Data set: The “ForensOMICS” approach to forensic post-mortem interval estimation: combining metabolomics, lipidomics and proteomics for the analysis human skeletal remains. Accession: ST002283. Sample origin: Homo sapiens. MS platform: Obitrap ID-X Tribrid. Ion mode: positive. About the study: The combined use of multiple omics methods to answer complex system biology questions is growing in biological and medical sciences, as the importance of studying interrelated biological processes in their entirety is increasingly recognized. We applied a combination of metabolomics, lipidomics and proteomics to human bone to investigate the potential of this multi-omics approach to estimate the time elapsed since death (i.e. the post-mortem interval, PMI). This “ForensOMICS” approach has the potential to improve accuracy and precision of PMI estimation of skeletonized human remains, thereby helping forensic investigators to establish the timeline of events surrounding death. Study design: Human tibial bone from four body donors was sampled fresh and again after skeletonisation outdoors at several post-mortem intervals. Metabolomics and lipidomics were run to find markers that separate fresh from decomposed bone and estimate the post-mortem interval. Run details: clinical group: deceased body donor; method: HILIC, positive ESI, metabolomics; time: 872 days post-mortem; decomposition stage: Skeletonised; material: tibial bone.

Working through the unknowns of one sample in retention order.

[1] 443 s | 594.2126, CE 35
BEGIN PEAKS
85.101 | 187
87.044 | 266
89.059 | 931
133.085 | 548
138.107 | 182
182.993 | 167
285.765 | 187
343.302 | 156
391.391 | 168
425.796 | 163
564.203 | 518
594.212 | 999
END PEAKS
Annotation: No annotation. The spectrum may be mixed.

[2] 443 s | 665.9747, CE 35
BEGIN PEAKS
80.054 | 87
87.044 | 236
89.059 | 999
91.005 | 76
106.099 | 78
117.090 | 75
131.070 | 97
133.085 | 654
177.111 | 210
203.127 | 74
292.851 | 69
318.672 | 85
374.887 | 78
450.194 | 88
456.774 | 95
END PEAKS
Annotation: Not annotated. The spectrum may be mixed.

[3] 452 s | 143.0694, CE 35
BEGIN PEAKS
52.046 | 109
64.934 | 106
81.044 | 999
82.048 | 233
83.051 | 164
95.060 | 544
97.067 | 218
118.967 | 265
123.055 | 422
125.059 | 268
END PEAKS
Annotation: Unknown. The spectrum may be mixed.

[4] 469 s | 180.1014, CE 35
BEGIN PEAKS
74.886 | 86
98.962 | 89
125.027 | 98
134.096 | 91 <C9H12N+>
135.104 | 339 <C9H13N+•>
180.101 | 999 <C10H14NO2+ (precursor)>
END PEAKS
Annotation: Likely formula C10H13NO2 ([M+H]+, ion C10H14NO2+). Class: Pyridines and derivatives.
Ranked candidates for C10H13NO2 [M+H]+: CCc1cnc(C)c(CC(=O)O)c1 (in silico) (0.07); CC(N)(Cc1ccccc1)C(=O)O (0.05); something else (0.88)

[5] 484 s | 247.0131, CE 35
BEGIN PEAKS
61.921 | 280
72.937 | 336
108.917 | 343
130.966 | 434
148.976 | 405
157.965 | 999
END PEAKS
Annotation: Reads as inorganic or metal-containing ion.

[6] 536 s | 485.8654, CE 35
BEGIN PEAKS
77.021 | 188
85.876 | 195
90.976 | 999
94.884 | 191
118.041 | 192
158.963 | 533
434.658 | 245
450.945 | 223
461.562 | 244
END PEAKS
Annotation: Reads as inorganic or metal-containing ion.

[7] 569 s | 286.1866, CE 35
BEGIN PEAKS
65.052 | 103
70.065 | 999 <C4H8N+>
87.069 | 94
115.964 | 113
140.081 | 115 <C6H10N3O+>
185.191 | 123
207.263 | 107
286.187 | 822 <C12H24N5O3+ (precursor)>
END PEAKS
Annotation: Composition C12H24N5O3+; not identified further. A better scan would help confirm this.

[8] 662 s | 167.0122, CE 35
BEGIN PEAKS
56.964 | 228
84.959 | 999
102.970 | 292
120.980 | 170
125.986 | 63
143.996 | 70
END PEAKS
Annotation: Reads as calcium adduct ion (CaC5H7N2O2+).
